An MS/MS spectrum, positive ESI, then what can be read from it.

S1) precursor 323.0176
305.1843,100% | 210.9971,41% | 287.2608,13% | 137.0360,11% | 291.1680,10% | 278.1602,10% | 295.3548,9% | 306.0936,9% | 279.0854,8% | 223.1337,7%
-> Best ion formula, uncertain: C9H13N2O7P2+. Observed at 228 s.

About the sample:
Source: Mus musculus
MS platform: LTQ Orbitrap Velos
Preparation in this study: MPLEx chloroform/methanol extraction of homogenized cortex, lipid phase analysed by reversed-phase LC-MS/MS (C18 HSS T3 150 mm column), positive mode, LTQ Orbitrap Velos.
Material: brain cortex
Method: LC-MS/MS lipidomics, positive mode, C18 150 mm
Strain: C57BL/6J
Time: 1 days
Treatment: West Nile virus E218A mutant
Extract: MPLEx chloroform/methanol, lipid phase
Data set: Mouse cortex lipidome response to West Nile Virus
